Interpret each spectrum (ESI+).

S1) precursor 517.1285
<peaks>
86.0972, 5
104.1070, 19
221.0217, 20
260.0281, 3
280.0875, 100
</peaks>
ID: Fragments with one fitting formula: 104.1070 C5H14NO+. Commonly read as 104.1070 (choline), though other structures fit. Ranked ion formulas (unconfirmed): C20H25N2O14+ (100% of fragment height). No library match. Retention time: 6.4 min.

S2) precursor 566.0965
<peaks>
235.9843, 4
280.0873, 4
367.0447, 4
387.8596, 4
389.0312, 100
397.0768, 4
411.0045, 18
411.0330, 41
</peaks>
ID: Ranked ion formulas (unconfirmed): C27H20NO13+ (93% of fragment height). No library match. Retention time: 6.4 min.

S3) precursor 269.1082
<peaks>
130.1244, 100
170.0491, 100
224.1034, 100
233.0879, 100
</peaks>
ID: Best ion formula, uncertain: C10H18N2NaO5+. This ion alone may not settle the call. Retention time: 6.3 min.

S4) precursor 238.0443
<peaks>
87.0412, 20
97.0269, 20 "C3H6NaO2+"
115.0326, 40
177.0015, 20
195.0015, 100 "C3H9NaO6P+ (loss of C2H5N)"
</peaks>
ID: Tentatively glycerol-3-phosphoethanolamine, NCCOP(=O)(O)OCC(O)CO or a related isomer (C5H14NO6P, [M+Na]+). Retention time: 6.4 min.
Chance of each structure for C5H14NO6P [M+Na]+: glycerol-3-phosphoethanolamine, NCCOP(=O)(O)OCC(O)CO (0.38) | not listed (0.62)

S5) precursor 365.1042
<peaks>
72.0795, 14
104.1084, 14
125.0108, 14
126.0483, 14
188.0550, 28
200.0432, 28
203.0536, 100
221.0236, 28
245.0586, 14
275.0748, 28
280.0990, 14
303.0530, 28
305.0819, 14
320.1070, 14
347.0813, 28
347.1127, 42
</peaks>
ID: C12H22NaO11+; most likely C12H22O11 as [M+Na]+. No structure assigned. Retention time: 6.4 min.

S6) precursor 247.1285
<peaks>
42.0342, 3
55.0579, 7
56.0466, 4
60.0828, 3
72.0807, 100 "C4H10N+"
84.0442, 91 "C4H6NO+"
86.0933, 6
100.0763, 7 "C5H10NO+"
102.0540, 3
118.0850, 11 "C5H12NO2+"
124.0872, 4
130.0491, 6 "C5H8NO3+"
138.0958, 6
146.0782, 3
156.0932, 6
183.1201, 3
184.0969, 20 "C9H14NO3+ (loss of CH5NO2)"
</peaks>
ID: [M+H]+ of C10H18N2O5; best candidate, uncertain: gamma-glutamylvaline, CC(C)C(NC(=O)CCC(N)C(=O)O)C(=O)O. Likely class: Carboxylic acids and derivatives. Retention time: 6.3 min.
Chance of each structure for C10H18N2O5 [M+H]+: gamma-glutamylvaline, CC(C)C(NC(=O)CCC(N)C(=O)O)C(=O)O (0.69) | 2-amino-5-[[(1S)-1-carboxybutyl]amino]-5-oxopentanoic acid, CCCC(NC(=O)CCC(N)C(=O)O)C(=O)O (0.04) | not listed (0.27)

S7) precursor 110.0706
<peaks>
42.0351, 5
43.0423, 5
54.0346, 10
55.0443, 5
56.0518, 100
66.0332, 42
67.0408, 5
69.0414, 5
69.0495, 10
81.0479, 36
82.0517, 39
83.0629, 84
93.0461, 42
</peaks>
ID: The ion is C5H8N3+. This scan alone may not settle the call. Much of the strong signal is not assigned to this ion. Retention time: 6.4 min.

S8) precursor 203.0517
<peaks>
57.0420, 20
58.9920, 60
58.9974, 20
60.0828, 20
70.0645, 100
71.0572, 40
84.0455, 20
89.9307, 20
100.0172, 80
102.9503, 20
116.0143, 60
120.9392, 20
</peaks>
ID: No formula scored well. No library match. Retention time: 6.3 min.

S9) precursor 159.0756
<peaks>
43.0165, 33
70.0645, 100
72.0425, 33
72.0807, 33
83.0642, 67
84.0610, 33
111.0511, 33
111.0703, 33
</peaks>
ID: Best ion formula, uncertain: C6H11N2O3+. This ion alone may not settle the call. Much of the strong signal is not assigned to this ion. Retention time: 6.4 min.

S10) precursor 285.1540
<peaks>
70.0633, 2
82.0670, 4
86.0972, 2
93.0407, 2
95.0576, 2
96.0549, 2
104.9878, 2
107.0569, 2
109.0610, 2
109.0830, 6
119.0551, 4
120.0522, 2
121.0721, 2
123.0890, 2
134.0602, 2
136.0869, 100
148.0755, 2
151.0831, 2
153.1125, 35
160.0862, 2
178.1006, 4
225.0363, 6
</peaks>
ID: Neutral losses: C5H8O4 to 153.1125. Ranked ion formulas (unconfirmed): C12H21N4O4+ (71% of fragment height). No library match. Retention time: 6.3 min.

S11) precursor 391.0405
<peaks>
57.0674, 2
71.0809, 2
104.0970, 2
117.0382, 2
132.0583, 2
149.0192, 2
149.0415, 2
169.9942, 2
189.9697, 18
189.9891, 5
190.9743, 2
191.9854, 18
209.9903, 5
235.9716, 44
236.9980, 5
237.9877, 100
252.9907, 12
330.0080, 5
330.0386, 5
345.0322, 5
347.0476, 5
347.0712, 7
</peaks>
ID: Likely inorganic or metal-containing ion. Retention time: 6.3 min.

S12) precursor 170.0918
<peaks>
41.0434, 3
56.0518, 12
66.0344, 3
67.0419, 2
68.0513, 10
80.0453, 2
81.0454, 28 "C4H5N2+ (*c1cn(C)cn1)"
82.0555, 3
82.0644, 3
83.0629, 65
95.0631, 16
96.0700, 54
97.0767, 21 "C5H9N2+ (*Cc1cn(C)cn1)"
107.0612, 3
109.0771, 22 "C6H9N2+ (loss of CH3NO2)"
124.0872, 100 "C6H10N3+ (loss of CH2O2)"
125.0722, 4
</peaks>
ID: [M+H]+ of C7H11N3O2, probably 1-Methyl-L-histidine, Cn1cnc(CC(N)C(=O)O)c1. Likely class: Carboxylic acids and derivatives. Retention time: 6.3 min.
Chance of each structure for C7H11N3O2 [M+H]+: 1-Methyl-L-histidine, Cn1cnc(CC(N)C(=O)O)c1 (0.88) | not listed (0.12)

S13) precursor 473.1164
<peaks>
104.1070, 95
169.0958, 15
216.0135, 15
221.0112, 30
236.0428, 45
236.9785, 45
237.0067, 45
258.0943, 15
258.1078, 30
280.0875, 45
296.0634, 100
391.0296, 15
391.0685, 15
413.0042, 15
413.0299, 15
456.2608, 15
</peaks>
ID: Fragments with one fitting formula: 104.1070 C5H14NO+. Commonly read as 104.1070 (choline), though other structures fit. Ranked ion formulas (unconfirmed): C20H22N2NaO10+ (87% of fragment height). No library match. Retention time: 6.4 min.

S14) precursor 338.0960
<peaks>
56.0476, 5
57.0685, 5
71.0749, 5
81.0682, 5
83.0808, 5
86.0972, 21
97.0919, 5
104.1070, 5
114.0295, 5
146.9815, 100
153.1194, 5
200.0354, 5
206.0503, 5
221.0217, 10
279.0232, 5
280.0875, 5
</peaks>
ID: Fragments with one fitting formula: 104.1070 C5H14NO+, 86.0972 C5H12N+, 57.0685 C4H9+. Commonly read as 86.0972 (leucine or isoleucine immonium), though other structures fit. No formula scored well. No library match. Retention time: 6.4 min.

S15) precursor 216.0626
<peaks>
44.0493, 100 "C2H6N+"
98.9828, 8 "H4O4P+"
</peaks>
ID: [M+H]+ of C5H14NO6P, probably glycerol-3-phosphoethanolamine, NCCOP(=O)(O)OCC(O)CO. Retention time: 6.4 min.
Chance of each structure for C5H14NO6P [M+H]+: glycerol-3-phosphoethanolamine, NCCOP(=O)(O)OCC(O)CO (0.77) | not listed (0.23)

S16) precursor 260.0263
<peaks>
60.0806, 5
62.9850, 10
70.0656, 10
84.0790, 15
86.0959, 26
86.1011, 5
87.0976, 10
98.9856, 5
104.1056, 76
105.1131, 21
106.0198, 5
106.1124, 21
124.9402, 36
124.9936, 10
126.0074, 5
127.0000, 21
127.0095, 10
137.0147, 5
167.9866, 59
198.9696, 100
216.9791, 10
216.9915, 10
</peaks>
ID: Likely inorganic or metal-containing ion. Retention time: 6.4 min.

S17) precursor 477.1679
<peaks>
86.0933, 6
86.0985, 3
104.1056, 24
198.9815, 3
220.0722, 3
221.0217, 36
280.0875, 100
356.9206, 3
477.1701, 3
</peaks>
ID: Fragments with one fitting formula: 104.1056 C5H14NO+. Commonly read as 104.1056 (choline), though other structures fit. Ranked ion formulas (unconfirmed): C19H29N2O12+ (81% of fragment height). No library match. Retention time: 6.3 min.

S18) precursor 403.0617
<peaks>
131.0542, 8
156.0809, 8
168.0030, 32
168.0176, 8
178.9793, 8 "C2H4NaO8+"
187.9762, 16
189.9813, 16
189.9968, 16
201.9939, 24
204.0020, 24
233.9899, 55
235.9910, 100
247.9955, 40
248.0110, 16
249.0012, 16
250.0089, 97
250.9920, 24 "C7H9KNaO6+"
266.0057, 24
342.0396, 16
357.0613, 16
359.0768, 16
403.0611, 96 "precursor"
</peaks>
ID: Best ion formula, uncertain: C12H21KNaO11+. This ion alone may not settle the call. Retention time: 6.3 min.

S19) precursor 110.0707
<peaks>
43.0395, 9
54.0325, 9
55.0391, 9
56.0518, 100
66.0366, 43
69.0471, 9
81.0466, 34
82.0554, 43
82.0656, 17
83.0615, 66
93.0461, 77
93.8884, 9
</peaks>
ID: The ion is C5H8N3+. This scan alone may not settle the call. Much of the strong signal is not assigned to this ion. Retention time: 6.3 min.

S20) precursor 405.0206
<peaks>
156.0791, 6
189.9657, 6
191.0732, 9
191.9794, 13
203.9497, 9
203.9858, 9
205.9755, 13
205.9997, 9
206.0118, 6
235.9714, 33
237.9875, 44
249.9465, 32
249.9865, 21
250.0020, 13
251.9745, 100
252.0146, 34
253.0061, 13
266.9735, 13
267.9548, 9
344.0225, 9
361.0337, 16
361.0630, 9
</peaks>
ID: Neutral losses: CO2 to 361.0337. Ranked ion formulas (unconfirmed): C17H13N2O6S2+ (93% of fragment height). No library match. Retention time: 6.4 min.

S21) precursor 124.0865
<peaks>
42.0351, 27 "C2H4N+ (loss of C4H6N2)"
56.0518, 100
68.0443, 13
81.0441, 40 "C4H5N2+ (loss of C2H5N)"
82.0478, 27
82.0516, 27
83.0603, 40 "C4H7N2+ (loss of C2H3N)"
95.0561, 27
95.0616, 13 "C5H7N2+ (loss of CH3N)"
96.0686, 40
97.0711, 13
107.0611, 13 "C6H7N2+ (loss of NH3)"
124.0871, 27 "precursor"
</peaks>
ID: The ion is C6H10N3+. Possibly formed in the source. Retention time: 6.3 min.

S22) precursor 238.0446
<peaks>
115.0371, 13 "C3H8NaO3+"
120.9608, 3
136.9308, 3
176.9996, 13
195.0015, 100 "C3H9NaO6P+ (loss of C2H5N)"
</peaks>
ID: [M+Na]+ of C5H14NO6P; best candidate, uncertain: glycerol-3-phosphoethanolamine, NCCOP(=O)(O)OCC(O)CO. Retention time: 6.4 min.
Chance of each structure for C5H14NO6P [M+Na]+: glycerol-3-phosphoethanolamine, NCCOP(=O)(O)OCC(O)CO (0.59) | not listed (0.41)

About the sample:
Sample origin: Homo sapiens
Mass spectrometer: ABI Sciex 6600 TripleTOF
Strain: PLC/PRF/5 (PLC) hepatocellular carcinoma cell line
Genotype: wild type
Material: Cultured cells
This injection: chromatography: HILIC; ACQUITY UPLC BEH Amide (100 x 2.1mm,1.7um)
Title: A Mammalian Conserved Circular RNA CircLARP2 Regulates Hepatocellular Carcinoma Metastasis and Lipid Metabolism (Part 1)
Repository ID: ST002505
